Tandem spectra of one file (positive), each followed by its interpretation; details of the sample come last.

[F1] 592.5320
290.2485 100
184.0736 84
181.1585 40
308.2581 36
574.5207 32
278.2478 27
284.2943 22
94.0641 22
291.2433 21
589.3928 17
Losses from the precursor: H2O to 574.5207. Low-mass fragments fit 94.0641 C6H8N+. No confident formula. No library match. RT 9.5 min.

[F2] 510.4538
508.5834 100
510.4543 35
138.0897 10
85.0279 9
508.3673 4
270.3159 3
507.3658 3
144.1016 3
Tentative composition C31H60NO4+. Some main peaks are unassigned, so the spectrum may be mixed. RT 9.5 min.

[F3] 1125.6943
492.4785 100 C32H62NO2+
264.2688 57 C18H34N+
493.4828 33
274.0925 22 C11H16NO7+
654.5322 21
474.4692 17
292.1031 12 C11H18NO8+
265.2719 10
282.2790 9 C18H36NO+
655.5364 8
[M+H]+ of C55H100N2O21; a weak lead is GM3 d18:1/14:0, CCCCCCCCCCCCCC=CC(O)C(COC1OC(CO)C(OC2OC(CO)C(O)C(OC3(C(=O)O)CC(O)C(NC(C)=O)C(C(O)C(O)CO)O3)C2O)C(O)C1O)NC(=O)CCCCCCCCCCCCC or something close to it. Likely class: Sphingolipids. RT 9.6 min.
Candidates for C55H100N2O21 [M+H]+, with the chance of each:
  GM3 d18:1/14:0, CCCCCCCCCCCCCC=CC(O)C(COC1OC(CO)C(OC2OC(CO)C(O)C(OC3(C(=O)O)CC(O)C(NC(C)=O)C(C(O)C(O)CO)O3)C2O)C(O)C1O)NC(=O)CCCCCCCCCCCCC: 0.53
  none of these: 0.47

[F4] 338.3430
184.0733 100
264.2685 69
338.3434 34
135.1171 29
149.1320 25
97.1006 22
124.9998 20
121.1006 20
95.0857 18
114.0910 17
Low-mass fragments fit 135.1171 C10H15+, 121.1006 C9H13+, 97.1006 C7H13+, 95.0857 C7H11+. No confident formula. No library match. RT 9.7 min.

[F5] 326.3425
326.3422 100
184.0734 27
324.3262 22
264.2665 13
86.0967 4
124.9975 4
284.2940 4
Losses from the precursor: C3H6 to 284.2940. Low-mass fragments fit 86.0967 C5H12N+. No confident formula. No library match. RT 9.8 min.

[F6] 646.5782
290.2483 100 C19H32NO+
308.2613 33
181.1580 28 C12H21O+
628.5693 26
291.2484 24
278.2454 22 C18H32NO+
610.5574 20 C41H72NO2+
643.4598 13
629.5705 13
611.5632 11 C41H73NO2+•
A weak lead: Cer 41:4;O3, C41H75NO4, [M+H]+. RT 10.1 min.

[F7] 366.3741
366.3745 100 precursor
135.1164 51 C10H15+
149.1326 49 C11H17+
256.2630 48 C16H34NO+
121.1007 45 C9H13+
349.3479 40
97.1007 36 C7H13+
111.0780 34
128.1051 34
109.1005 32 C8H13+
A weak lead: FA 24:1 amide, C24H47NO, [M+H]+. RT 10.3 min.

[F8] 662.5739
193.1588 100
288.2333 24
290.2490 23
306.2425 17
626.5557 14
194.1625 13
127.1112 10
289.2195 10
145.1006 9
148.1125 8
Low-mass fragments fit 148.1125 C10H14N+, 145.1006 C11H13+. No confident formula. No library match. RT 10.4 min.

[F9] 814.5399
814.5359 100 precursor
184.0734 42
812.5900 3
417.2364 3 C21H38O6P+
87.0444 2 C4H7O2+
591.3780 2 C34H56O6P+
707.4476 2
200.1205 2
649.4211 2
792.5405 2
Tentative composition C47H77NO8P+. A better scan would help confirm this. RT 10.6 min.

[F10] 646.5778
290.2469 100 C19H32NO+
181.1581 47 C12H21O+
308.2599 34
628.5671 24 C41H74NO3+
291.2520 21
278.2456 17 C18H32NO+
630.5880 15
273.2196 14 C19H29O+
629.5674 14
612.5661 13
A weak lead: Cer 41:4;O3, C41H75NO4, [M+H]+. RT 10.6 min.

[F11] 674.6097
290.2480 100 C19H32NO+
308.2586 37 C19H34NO2+
656.5986 33 C43H78NO3+
181.1583 31 C12H21O+
291.2498 22
638.5884 20 C43H76NO2+
184.0730 19
278.2479 18 C18H32NO+
657.6027 13
273.2211 11 C19H29O+
Probably Cer 43:4;O3, C43H79NO4, as [M+H]+. RT 10.6 min.

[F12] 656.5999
272.2376 100 C19H30N+
273.2221 85
255.2108 83 C19H27+
290.2483 83 C19H32NO+
638.5890 48 C43H76NO2+
177.1638 34 C13H21+
274.2231 23
256.2142 21
291.2501 20
145.1012 20 C11H13+
Tentative composition C43H78NO3+. Another ion of the same compound would help confirm this. RT 10.6 min.

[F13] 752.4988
264.2687 100 C18H34N+
654.5317 22 C38H72NO7+
492.4784 20 C32H62NO2+
265.2715 16
252.2684 10 C17H34N+
655.5358 9
184.0731 9
282.2804 9
474.4670 7 C32H60NO+
493.4847 6
Probably SHexCer 32:1;O2, C38H73NO11S, as [M+H]+. RT 10.7 min.

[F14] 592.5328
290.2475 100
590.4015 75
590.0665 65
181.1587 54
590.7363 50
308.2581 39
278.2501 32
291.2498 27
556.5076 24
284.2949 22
Losses from the precursor: 2 H2O to 556.5076. No confident formula. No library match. RT 10.8 min.

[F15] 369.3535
147.1174 100
161.1325 90 C12H17+
369.3503 73 precursor
135.1162 57 C10H15+
109.1007 41 C8H13+
133.1002 38 C10H13+
149.1315 36 C11H17+
175.1462 31
105.0689 28 C8H9+
121.1001 26 C9H13+
The ion is C27H45+. RT 11.0 min.

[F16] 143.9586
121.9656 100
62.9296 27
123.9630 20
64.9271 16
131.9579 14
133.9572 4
Likely inorganic or metal-containing ion. RT 11.6 min.

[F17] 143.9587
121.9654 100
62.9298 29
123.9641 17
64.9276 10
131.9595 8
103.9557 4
Likely inorganic or metal-containing ion. RT 11.6 min.

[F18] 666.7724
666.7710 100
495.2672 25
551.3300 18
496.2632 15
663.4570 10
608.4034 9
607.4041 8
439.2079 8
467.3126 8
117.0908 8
Likely inorganic or metal-containing ion. A better scan would help confirm this. RT 11.8 min.

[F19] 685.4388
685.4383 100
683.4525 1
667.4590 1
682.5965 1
The ion is C42H63NaO4P+. Another ion of the same compound would help confirm this. RT 11.8 min.

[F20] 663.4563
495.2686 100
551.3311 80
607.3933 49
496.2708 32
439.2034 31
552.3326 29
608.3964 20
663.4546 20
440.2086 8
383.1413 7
The ion is C42H64O4P+. RT 11.8 min.

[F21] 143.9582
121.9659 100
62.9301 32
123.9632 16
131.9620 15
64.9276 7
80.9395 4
Likely inorganic or metal-containing ion. RT 11.9 min.

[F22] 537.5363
282.2798 100 C18H36NO+
299.3062 24 C18H39N2O+
283.2833 21
281.2953 15 C18H37N2+
537.5384 5 precursor
300.3112 4
535.3252 4
284.2856 3
310.3130 2
[M+H]+ of C34H68N2O2; a weak lead is N-[2-(hexadecanoylamino)ethyl]hexadecanamide, CCCCCCCCCCCCCCCC(=O)NCCNC(=O)CCCCCCCCCCCCCCC or something close to it. Likely class: Fatty Acyls. RT 12.0 min.
Candidates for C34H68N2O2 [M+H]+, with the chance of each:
  N-[2-(hexadecanoylamino)ethyl]hexadecanamide, CCCCCCCCCCCCCCCC(=O)NCCNC(=O)CCCCCCCCCCCCCCC: 0.68
  none of these: 0.32

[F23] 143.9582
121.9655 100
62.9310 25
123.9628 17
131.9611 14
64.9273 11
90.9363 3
Likely inorganic or metal-containing ion. RT 12.1 min.

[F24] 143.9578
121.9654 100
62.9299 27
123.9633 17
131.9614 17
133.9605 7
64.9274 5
Likely inorganic or metal-containing ion. RT 12.2 min.

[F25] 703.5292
335.1835 100 C19H27O5+
703.5281 96 precursor
336.1865 17
[M+H]+ of C39H75O8P; a weak lead is CCCCCC=CCCCCCCCC(=O)OC(COC(=O)CCCCCCCCCCCCCCCCCC)COP(=O)(O)OCC or something close to it. Likely class: Glycerophospholipids. Another ion of the same compound would help confirm this. RT 12.7 min.

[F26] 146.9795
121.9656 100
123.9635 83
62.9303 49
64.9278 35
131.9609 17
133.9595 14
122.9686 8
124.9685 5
Likely inorganic or metal-containing ion. RT 12.9 min.

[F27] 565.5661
310.3103 100 C20H40NO+
282.2788 96 C18H36NO+
299.3078 25
283.2820 23
311.3143 23
327.3394 23
309.3235 15 C20H41N2+
281.2966 14
328.3403 7
300.3091 7
Tentative composition C36H73N2O2+. This spectrum alone may not be enough to confirm it. RT 13.1 min.
Candidates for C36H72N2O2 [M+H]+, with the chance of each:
  N-[2-(hexadecanoylamino)ethyl]octadecanamide, CCCCCCCCCCCCCCCCCC(=O)NCCNC(=O)CCCCCCCCCCCCCCC: 0.11
  CCCCCCCCCCCCCCCC(=O)NCCN(CC)C(=O)CCCCCCCCCCCCCCC (in silico): 0.05
  none of these: 0.84

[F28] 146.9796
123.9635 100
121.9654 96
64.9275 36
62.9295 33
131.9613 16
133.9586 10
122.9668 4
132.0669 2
Likely inorganic or metal-containing ion. RT 13.1 min.

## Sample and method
Source given for the study: food metagenome
Acquired on: maXis
Material: food
Method: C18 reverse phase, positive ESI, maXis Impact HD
Extract: ethanol-water
Study: GFOP - Food - Plate1-26;28
